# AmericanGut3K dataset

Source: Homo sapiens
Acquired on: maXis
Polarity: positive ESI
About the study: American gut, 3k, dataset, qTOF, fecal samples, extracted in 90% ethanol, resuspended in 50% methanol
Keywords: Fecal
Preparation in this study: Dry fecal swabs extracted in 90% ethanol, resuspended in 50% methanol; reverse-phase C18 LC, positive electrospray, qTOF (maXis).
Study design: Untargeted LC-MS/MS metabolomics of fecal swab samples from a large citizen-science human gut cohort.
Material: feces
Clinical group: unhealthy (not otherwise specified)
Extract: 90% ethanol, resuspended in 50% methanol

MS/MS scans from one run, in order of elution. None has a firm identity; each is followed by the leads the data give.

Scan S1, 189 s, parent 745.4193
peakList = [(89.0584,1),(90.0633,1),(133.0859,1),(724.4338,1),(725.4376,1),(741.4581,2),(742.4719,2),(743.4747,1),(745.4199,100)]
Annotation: Tentative composition C32H66NaO17+. A better scan would help confirm this.

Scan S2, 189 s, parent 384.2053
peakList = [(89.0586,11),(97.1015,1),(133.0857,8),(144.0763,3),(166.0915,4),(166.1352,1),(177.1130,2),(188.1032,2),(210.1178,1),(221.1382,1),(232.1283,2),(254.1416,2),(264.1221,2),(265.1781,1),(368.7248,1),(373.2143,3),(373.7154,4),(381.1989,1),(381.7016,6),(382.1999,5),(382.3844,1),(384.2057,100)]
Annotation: By mass alone: 97.1015 C7H13+, 89.0586 C4H9O2+.

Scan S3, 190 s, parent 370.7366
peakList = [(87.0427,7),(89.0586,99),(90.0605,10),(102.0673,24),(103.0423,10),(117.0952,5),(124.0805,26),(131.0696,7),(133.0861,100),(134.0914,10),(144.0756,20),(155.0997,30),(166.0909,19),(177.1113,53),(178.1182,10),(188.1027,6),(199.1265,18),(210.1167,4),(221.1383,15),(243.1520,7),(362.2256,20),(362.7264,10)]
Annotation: By mass alone: 144.0756 C5H10N3O2+, 133.0861 C6H13O3+, 89.0586 C4H9O2+.

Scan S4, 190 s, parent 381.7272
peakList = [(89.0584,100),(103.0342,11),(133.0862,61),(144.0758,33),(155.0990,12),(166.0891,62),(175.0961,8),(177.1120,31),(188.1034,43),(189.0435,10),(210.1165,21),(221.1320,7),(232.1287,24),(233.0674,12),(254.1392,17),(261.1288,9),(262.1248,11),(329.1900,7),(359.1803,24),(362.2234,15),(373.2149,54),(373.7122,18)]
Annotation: By mass alone: 144.0758 C5H10N3O2+, 133.0862 C6H13O3+.

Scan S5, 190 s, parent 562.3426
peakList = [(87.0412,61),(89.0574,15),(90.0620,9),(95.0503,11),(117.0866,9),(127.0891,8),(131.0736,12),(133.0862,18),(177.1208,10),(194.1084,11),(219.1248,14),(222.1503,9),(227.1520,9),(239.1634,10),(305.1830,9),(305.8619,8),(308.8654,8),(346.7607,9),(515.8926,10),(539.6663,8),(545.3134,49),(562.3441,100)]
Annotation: Composition C24H52NO13+; not identified further. A better scan would help confirm this.

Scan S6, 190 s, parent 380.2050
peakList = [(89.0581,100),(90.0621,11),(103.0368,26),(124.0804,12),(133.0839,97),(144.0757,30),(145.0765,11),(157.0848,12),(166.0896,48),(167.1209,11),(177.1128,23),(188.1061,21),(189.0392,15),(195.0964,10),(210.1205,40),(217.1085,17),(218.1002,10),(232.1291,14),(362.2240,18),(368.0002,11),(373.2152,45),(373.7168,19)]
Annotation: Tentative composition C20H30NO6+. A better scan would help confirm this. Much of the strong signal is not assigned to this ion.

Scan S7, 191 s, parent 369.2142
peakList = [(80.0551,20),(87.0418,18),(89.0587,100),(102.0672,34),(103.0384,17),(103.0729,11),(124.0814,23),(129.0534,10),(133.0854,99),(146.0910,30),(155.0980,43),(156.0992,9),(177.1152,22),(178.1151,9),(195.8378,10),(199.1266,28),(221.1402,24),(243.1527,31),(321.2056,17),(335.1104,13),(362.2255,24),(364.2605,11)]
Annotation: Probably not a sample metabolite as such: magnesium adduct ion, MgC15H36NO5Cl+.

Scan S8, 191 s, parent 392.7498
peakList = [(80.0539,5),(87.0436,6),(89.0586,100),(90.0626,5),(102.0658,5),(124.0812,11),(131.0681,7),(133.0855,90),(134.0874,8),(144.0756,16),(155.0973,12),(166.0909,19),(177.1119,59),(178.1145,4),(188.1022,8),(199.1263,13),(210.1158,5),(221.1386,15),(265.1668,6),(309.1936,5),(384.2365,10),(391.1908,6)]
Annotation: By mass alone: 144.0756 C5H10N3O2+, 89.0586 C4H9O2+, 87.0436 C4H7O2+.

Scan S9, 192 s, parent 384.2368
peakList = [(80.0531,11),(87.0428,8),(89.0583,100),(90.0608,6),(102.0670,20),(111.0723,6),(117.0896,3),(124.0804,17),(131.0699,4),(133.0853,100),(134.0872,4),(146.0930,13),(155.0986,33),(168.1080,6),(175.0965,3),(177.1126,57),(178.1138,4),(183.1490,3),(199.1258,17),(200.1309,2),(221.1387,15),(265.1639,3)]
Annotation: Tentative composition C20H34NO6+. A better scan would help confirm this.
Assigned peaks: 221.1387 = C10H21O5+; 177.1126 = C8H17O4+; 133.0853 = C6H13O3+

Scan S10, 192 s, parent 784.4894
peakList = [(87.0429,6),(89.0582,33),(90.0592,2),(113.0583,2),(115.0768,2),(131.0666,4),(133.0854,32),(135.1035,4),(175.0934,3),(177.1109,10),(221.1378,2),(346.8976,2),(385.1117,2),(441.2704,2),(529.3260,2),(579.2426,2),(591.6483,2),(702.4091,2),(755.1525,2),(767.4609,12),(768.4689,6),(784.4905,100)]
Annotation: Tentative composition C34H74NO18+. A better scan would help confirm this.
Assigned peaks: 784.4905 = precursor; 767.4609 = C34H71O18+ (loss of NH3); 385.1117 = C17H21O10+; 221.1378 = C10H21O5+; 177.1109 = C8H17O4+; 133.0854 = C6H13O3+; 87.0429 = C4H7O2+

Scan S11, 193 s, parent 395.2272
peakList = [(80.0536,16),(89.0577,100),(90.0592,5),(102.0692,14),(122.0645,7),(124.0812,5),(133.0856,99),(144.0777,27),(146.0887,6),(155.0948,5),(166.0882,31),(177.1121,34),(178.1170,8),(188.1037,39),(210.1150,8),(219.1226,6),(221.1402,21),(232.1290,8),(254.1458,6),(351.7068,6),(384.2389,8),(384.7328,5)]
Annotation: Tentative composition C18H35O9+. This ion alone may not settle the call.
Assigned peaks: 219.1226 = C10H19O5+; 177.1121 = C8H17O4+; 133.0856 = C6H13O3+

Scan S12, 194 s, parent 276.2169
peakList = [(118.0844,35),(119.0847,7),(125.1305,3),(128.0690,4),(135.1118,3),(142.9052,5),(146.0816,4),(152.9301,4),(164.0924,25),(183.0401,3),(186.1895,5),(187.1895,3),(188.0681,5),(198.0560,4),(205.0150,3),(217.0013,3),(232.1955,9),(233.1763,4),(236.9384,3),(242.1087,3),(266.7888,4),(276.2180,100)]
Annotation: Composition C14H30NO4+; not identified further. A better scan would help confirm this.

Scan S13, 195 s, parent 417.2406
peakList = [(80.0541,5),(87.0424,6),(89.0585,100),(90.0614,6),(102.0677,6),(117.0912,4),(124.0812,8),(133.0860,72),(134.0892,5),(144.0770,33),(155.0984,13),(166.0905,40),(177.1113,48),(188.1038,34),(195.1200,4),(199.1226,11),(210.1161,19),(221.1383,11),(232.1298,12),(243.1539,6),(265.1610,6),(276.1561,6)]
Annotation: By mass alone: 133.0860 C6H13O3+, 89.0585 C4H9O2+.

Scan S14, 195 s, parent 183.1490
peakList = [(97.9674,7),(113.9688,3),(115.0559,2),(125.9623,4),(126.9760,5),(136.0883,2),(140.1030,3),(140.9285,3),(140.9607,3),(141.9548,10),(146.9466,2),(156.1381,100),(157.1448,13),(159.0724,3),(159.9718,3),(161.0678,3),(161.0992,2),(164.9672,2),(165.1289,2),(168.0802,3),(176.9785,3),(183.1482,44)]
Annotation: Ion C10H19N2O+, likely [M+H]+ of C10H18N2O; structure open. A better scan would help confirm this.
Assigned peaks: 183.1482 = precursor; 156.1381 = C9H18NO+ (loss of HCN)

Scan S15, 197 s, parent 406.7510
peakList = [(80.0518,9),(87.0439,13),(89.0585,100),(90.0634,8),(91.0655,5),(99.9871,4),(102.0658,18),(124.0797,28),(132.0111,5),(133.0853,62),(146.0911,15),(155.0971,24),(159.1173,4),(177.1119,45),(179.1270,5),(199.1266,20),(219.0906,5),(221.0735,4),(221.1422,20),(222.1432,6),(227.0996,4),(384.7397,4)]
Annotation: By mass alone: 146.0911 C5H12N3O2+, 89.0585 C4H9O2+, 87.0439 C4H7O2+.

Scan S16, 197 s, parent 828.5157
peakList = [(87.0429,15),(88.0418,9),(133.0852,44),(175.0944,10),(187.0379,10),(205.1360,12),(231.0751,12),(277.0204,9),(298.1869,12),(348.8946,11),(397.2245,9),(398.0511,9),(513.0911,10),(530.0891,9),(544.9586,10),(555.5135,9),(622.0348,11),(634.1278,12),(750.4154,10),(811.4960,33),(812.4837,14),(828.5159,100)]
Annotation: Tentative composition C36H78NO19+. A better scan would help confirm this.

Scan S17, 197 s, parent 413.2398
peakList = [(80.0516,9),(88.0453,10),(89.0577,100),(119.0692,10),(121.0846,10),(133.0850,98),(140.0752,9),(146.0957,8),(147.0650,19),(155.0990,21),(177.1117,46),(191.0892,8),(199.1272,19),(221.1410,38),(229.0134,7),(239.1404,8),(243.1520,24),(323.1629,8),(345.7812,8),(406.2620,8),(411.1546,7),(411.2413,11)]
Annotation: Tentative composition C18H37O10+. A better scan would help confirm this. Much of the strong signal is not assigned to this ion.

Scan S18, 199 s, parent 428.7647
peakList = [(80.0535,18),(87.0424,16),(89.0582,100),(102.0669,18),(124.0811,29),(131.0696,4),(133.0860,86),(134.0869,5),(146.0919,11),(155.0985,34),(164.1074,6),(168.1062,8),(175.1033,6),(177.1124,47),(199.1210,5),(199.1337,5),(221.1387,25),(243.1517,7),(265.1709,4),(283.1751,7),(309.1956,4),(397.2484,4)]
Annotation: By mass alone: 164.1074 C10H14NO+, 133.0860 C6H13O3+.

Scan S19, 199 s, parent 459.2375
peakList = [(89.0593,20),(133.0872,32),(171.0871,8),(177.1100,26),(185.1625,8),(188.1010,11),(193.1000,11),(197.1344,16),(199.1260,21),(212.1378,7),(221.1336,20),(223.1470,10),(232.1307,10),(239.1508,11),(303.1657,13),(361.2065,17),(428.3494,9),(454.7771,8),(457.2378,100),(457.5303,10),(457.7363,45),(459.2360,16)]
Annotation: Composition C26H35O7+; not identified further. This ion alone may not settle the call. Much of the strong signal is not assigned to this ion.

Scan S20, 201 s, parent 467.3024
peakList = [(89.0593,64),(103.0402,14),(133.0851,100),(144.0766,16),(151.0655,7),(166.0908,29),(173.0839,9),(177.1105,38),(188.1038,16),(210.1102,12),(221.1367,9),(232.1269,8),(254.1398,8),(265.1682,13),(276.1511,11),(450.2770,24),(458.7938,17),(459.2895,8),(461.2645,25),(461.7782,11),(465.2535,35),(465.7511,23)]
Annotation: Tentative composition C26H43O7+. A better scan would help confirm this.

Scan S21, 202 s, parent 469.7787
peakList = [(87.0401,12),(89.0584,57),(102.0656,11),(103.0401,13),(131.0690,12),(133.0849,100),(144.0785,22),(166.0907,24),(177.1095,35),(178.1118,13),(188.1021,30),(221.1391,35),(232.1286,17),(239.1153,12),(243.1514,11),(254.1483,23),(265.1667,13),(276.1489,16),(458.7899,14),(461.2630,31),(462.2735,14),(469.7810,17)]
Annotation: By mass alone: 102.0656 C3H8N3O+.

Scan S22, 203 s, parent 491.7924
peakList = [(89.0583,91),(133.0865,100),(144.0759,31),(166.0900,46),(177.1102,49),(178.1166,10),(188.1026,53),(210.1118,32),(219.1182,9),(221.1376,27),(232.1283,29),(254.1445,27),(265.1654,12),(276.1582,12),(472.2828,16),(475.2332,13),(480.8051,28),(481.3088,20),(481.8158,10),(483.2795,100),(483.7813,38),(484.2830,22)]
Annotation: By mass alone: 144.0759 C5H10N3O2+, 133.0865 C6H13O3+.
